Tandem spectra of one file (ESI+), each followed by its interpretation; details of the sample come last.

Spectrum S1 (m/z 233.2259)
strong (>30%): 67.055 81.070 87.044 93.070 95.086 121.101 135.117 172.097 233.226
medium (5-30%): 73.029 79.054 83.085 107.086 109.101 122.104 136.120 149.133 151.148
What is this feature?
Composition C17H29+; not identified further. Estimated probability 1.00. Retention time: 269 s.
Candidates for C17H30O [M+H-H2O]+, with the chance of each: heptadeca-7,9,12-trien-6-ol, CCCCC=CCC=CC=CC(O)CCCCC, p=11%; C=CCCCCCC(O)C=CC=CCCCCC (in silico), p=4%; other, p=85%
Fragment ions: 67.055 C5H7+; 79.054 C6H7+; 81.070 C6H9+; 83.085 C6H11+; 93.070 C7H9+; 95.086 C7H11+; 107.086 C8H11+; 109.101 C8H13+; 121.101 C9H13+; 135.117 C10H15+ (C7H14 lost); 149.133 C11H17+ (C6H12 lost); 151.148 C11H19+ (C6H10 lost); 233.226 C17H29+ precursor

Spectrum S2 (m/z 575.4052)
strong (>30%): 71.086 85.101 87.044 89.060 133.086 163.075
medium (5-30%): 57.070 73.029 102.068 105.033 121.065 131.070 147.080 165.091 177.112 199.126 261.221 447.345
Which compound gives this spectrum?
By mass alone: 133.086 C6H13O3+, 131.070 C6H11O3+, 121.065 C8H9O+, 89.060 C4H9O2+, 87.044 C4H7O2+, 85.101 C6H13+, 73.029 C3H5O2+, 71.086 C5H11+, 57.070 C4H9+. Possible markers: 133.086 (polyethylene glycol unit), 89.060 (polyethylene glycol unit). Ranked ion formulas (unconfirmed): C31H60O7P+ (100% of fragment height); C29H61NaO7P+ (100% of fragment height). Retention time: 269 s.

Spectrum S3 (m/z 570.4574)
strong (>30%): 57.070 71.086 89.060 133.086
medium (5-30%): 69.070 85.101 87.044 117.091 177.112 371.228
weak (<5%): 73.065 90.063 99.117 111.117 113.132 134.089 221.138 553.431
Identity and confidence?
Tentatively CCCCCCCCCCCCCOCCOCCOCCOCCOCCOCCOCCOCCO or a related isomer (C29H60O9, [M+NH4]+). Likely class: Organooxygen compounds. Estimated probability 0.52. Retention time: 269 s.
Candidates for C29H60O9 [M+NH4]+, with the chance of each: CCCCCCCCCCCCCOCCOCCOCCOCCOCCOCCOCCOCCO, p=41%; CC(C)CCCCCCCCCCOCCOCCOCCOCCOCCOCCOCCOCCO, p=10%; other, p=49%
Fragment ions: 57.070 C4H9+; 69.070 C5H9+; 71.086 C5H11+; 73.065 C4H9O+; 85.101 C6H13+; 87.044 C4H7O2+; 89.060 C4H9O2+; 99.117 C7H15+; 111.117 C8H15+; 113.132 C8H17+; 117.091 C6H13O2+; 133.086 C6H13O3+; 177.112 C8H17O4+; 371.228 C16H35O9+; 553.431 C29H61O9+ (NH3 lost)

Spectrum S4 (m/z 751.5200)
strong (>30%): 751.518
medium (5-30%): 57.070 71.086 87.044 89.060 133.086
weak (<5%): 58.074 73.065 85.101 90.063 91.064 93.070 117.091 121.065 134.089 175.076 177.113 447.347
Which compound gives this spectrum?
By mass alone: 133.086 C6H13O3+, 121.065 C8H9O+, 117.091 C6H13O2+, 93.070 C7H9+, 89.060 C4H9O2+, 87.044 C4H7O2+, 85.101 C6H13+, 73.065 C4H9O+, 71.086 C5H11+, 57.070 C4H9+. Possible markers: 133.086 (polyethylene glycol unit), 89.060 (polyethylene glycol unit). Ranked ion formulas (unconfirmed): C39H75O13+ (81% of fragment height). Retention time: 270 s.

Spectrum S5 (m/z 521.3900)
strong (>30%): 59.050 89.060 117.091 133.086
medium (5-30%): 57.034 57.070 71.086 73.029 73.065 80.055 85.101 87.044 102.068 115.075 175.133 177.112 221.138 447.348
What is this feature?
By mass alone: 133.086 C6H13O3+, 117.091 C6H13O2+, 115.075 C6H11O2+, 89.060 C4H9O2+, 87.044 C4H7O2+, 85.101 C6H13+, 73.065 C4H9O+, 73.029 C3H5O2+, 71.086 C5H11+, 59.050 C3H7O+, 57.070 C4H9+, 57.034 C3H5O+. Possible markers: 133.086 (polyethylene glycol unit), 89.060 (polyethylene glycol unit). Retention time: 284 s.

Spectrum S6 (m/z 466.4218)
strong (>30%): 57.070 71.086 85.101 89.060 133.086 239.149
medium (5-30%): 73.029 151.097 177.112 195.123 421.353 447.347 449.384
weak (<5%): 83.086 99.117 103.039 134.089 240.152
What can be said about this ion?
By mass alone: 133.086 C6H13O3+, 89.060 C4H9O2+, 85.101 C6H13+, 73.029 C3H5O2+, 71.086 C5H11+, 57.070 C4H9+. Possible markers: 133.086 (polyethylene glycol unit), 89.060 (polyethylene glycol unit). Retention time: 298 s.

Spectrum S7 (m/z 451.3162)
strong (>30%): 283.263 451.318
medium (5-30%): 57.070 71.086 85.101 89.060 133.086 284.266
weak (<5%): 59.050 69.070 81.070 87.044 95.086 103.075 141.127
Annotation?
By mass alone: 133.086 C6H13O3+, 89.060 C4H9O2+, 85.101 C6H13+, 71.086 C5H11+, 57.070 C4H9+. Possible markers: 89.060 (polyethylene glycol unit). Retention time: 313 s.

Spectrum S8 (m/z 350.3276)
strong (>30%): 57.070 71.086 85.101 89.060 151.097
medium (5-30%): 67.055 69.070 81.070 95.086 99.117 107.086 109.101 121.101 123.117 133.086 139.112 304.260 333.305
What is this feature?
Tentatively 2-[2-(2-tridecoxyethoxy)ethoxy]ethanol, CCCCCCCCCCCCCOCCOCCOCCO or a related isomer (C19H40O4, [M+NH4]+). Likely class: Organooxygen compounds. Estimated probability 0.56. Retention time: 319 s.
Candidates for C19H40O4 [M+NH4]+, with the chance of each: 2-[2-(2-tridecoxyethoxy)ethoxy]ethanol, CCCCCCCCCCCCCOCCOCCOCCO, p=56%; 2-[2-[2-(11-methyldodecoxy)ethoxy]ethoxy]ethanol, CC(C)CCCCCCCCCCOCCOCCOCCO, p=7%; other, p=37%
Fragment ions: 57.070 C4H9+; 67.055 C5H7+; 69.070 C5H9+; 71.086 C5H11+; 81.070 C6H9+; 85.101 C6H13+; 95.086 C7H11+; 99.117 C7H15+; 107.086 C8H11+; 109.101 C8H13+; 121.101 C9H13+; 123.117 C9H15+; 139.112 C9H15O+; 151.097 C6H15O4+

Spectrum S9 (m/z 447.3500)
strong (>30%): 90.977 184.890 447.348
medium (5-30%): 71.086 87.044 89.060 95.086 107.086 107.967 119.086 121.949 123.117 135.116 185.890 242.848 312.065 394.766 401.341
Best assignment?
By mass alone: 135.116 C10H15+, 123.117 C9H15+, 119.086 C9H11+, 107.086 C8H11+, 95.086 C7H11+, 89.060 C4H9O2+, 87.044 C4H7O2+, 71.086 C5H11+. Possible markers: 89.060 (polyethylene glycol unit). Retention time: 327 s.

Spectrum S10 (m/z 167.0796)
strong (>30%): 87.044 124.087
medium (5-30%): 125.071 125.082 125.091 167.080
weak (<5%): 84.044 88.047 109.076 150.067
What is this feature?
By mass alone: 125.071 C6H9N2O+, 87.044 C4H7O2+. Retention time: 395 s.

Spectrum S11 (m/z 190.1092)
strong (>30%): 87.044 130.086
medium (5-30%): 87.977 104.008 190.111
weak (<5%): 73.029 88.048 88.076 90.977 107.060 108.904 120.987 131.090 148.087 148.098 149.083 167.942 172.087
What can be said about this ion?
Best ion formula, uncertain: C9H12N5+. The call may need more than this one scan. Much of the strong signal is not assigned to this ion. Retention time: 403 s.

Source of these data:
Sample origin: Homo sapiens
MS platform: Q Exactive
Material: oral cavity swab
Extract: ethanol-water (9:1)
Method: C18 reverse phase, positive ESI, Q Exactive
Time: day 3
MassIVE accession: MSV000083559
